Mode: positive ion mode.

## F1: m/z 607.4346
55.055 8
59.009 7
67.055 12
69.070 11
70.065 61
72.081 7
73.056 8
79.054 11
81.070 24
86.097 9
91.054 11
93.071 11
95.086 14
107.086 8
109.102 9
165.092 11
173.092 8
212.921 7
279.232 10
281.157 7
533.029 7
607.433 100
Small ions: 173.092 C7H13N2O3+, 165.092 C10H13O2+, 109.102 C8H13+, 107.086 C8H11+, 95.086 C7H11+, 93.071 C7H9+, 91.054 C7H7+, 86.097 C5H12N+, 81.070 C6H9+, 79.054 C6H7+, 72.081 C4H10N+, 70.065 C4H8N+, 69.070 C5H9+, 67.055 C5H7+, 55.055 C4H7+. Possible markers: 91.054 (benzyl or tropylium), 70.065 (proline immonium). Ranked ion formulas (unconfirmed): C34H59N2O7+ 0.35. Observed at 8.6 min.

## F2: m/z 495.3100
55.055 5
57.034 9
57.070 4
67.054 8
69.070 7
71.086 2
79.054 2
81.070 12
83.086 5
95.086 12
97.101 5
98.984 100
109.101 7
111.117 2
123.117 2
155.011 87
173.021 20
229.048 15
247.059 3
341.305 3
Ion C24H48O8P+, likely [M+H]+ of C24H47O8P; structure open. Observed at 8.6 min.
Peak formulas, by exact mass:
55.055: C4H7+
57.034: C3H5O+
67.054: C5H7+
69.070: C5H9+
81.070: C6H9+
83.086: C6H11+
95.086: C7H11+
97.101: C7H13+
98.984: H4O4P+
109.101: C8H13+
155.011: C3H8O5P+
173.021: C3H10O6P+
229.048: C6H14O7P+

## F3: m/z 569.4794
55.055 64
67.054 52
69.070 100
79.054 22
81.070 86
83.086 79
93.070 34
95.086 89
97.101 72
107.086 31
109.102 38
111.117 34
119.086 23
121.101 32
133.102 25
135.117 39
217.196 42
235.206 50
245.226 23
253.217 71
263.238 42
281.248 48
Best ion formula, uncertain: C34H65O6+. Observed at 8.6 min.
Peak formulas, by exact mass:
55.055: C4H7+
67.054: C5H7+
69.070: C5H9+
79.054: C6H7+
81.070: C6H9+
83.086: C6H11+
93.070: C7H9+
95.086: C7H11+
97.101: C7H13+
107.086: C8H11+
109.102: C8H13+
111.117: C8H15+
119.086: C9H11+
121.101: C9H13+
133.102: C10H13+
135.117: C10H15+
217.196: C16H25+
235.206: C16H27O+
245.226: C18H29+
253.217: C16H29O2+
263.238: C18H31O+
281.248: C18H33O2+

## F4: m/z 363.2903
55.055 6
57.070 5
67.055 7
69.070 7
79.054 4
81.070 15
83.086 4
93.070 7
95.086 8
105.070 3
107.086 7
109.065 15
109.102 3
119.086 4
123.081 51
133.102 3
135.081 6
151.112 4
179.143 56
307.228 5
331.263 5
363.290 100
[M+H]+ of C23H38O3; a weak lead is methyl 11-(3,4-dimethyl-5-pentylfuran-2-yl)undec-10-enoate, CCCCCc1oc(C=CCCCCCCCCC(=O)OC)c(C)c1C or something close to it. Likely class: Fatty Acyls. Observed at 8.6 min.
Candidates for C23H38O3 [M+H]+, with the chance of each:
methyl 11-(3,4-dimethyl-5-pentylfuran-2-yl)undec-10-enoate, CCCCCc1oc(C=CCCCCCCCCC(=O)OC)c(C)c1C (57%)
none of these (43%)
Peak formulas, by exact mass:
55.055: C4H7+
57.070: C4H9+
67.055: C5H7+
69.070: C5H9+
79.054: C6H7+
81.070: C6H9+
83.086: C6H11+
93.070: C7H9+
95.086: C7H11+
105.070: C8H9+
107.086: C8H11+
109.065: C7H9O+
109.102: C8H13+
119.086: C9H11+
123.081: C8H11O+
133.102: C10H13+
135.081: C9H11O+
151.112: C10H15O+
179.143: C12H19O+
307.228: C19H31O3+ (C4H8 lost)
331.263: C22H35O2+ (CH4O lost)
363.290: C23H39O3+ precursor

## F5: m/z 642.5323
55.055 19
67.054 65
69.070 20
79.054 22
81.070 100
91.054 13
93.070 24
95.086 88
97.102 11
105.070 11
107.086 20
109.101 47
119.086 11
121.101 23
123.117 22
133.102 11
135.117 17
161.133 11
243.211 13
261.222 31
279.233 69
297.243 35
Best ion formula, uncertain: C37H72NO7+. Observed at 8.6 min.
Peak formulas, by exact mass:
55.055: C4H7+
67.054: C5H7+
69.070: C5H9+
79.054: C6H7+
81.070: C6H9+
91.054: C7H7+
93.070: C7H9+
95.086: C7H11+
97.102: C7H13+
105.070: C8H9+
107.086: C8H11+
109.101: C8H13+
119.086: C9H11+
121.101: C9H13+
123.117: C9H15+
133.102: C10H13+
135.117: C10H15+
161.133: C12H17+
243.211: C18H27+
261.222: C18H29O+
279.233: C18H31O2+
297.243: C18H33O3+

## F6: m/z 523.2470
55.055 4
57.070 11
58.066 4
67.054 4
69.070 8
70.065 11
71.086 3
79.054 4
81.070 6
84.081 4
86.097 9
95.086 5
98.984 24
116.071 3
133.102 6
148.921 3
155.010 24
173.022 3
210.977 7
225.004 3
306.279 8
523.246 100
Small ions: 133.102 C10H13+, 116.071 C5H10NO2+, 95.086 C7H11+, 86.097 C5H12N+, 84.081 C5H10N+, 81.070 C6H9+, 79.054 C6H7+, 71.086 C5H11+, 70.065 C4H8N+, 69.070 C5H9+, 67.054 C5H7+, 58.066 C3H8N+, 57.070 C4H9+, 55.055 C4H7+. Possible markers: 86.097 (leucine or isoleucine immonium), 84.081 (lysine or pipecolate immonium), 70.065 (proline immonium). Observed at 8.6 min.

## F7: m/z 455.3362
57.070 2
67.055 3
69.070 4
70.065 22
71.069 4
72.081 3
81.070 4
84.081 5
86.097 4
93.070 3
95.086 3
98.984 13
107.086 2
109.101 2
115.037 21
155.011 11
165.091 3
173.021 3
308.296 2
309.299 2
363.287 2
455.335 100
Small ions: 109.101 C8H13+, 107.086 C8H11+, 95.086 C7H11+, 93.070 C7H9+, 86.097 C5H12N+, 84.081 C5H10N+, 81.070 C6H9+, 72.081 C4H10N+, 70.065 C4H8N+, 69.070 C5H9+, 67.055 C5H7+, 57.070 C4H9+. Possible markers: 86.097 (leucine or isoleucine immonium), 84.081 (lysine or pipecolate immonium), 70.065 (proline immonium). Observed at 8.6 min.

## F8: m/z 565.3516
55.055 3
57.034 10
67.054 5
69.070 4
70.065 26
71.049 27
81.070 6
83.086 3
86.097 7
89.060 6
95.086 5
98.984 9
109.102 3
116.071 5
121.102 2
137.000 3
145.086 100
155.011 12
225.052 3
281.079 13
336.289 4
Small ions: 145.086 C7H13O3+, 95.086 C7H11+, 89.060 C4H9O2+, 86.097 C5H12N+, 81.070 C6H9+, 71.049 C4H7O+, 70.065 C4H8N+, 57.034 C3H5O+. Possible markers: 70.065 (proline immonium). Observed at 8.6 min.

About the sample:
Source: Mus musculus
Instrument: Q Exactive
Strain: C57BL/6J
Method: Q Exactive
Material: feces
Title: Hyperglycemic Gut Antibiotic Resilience
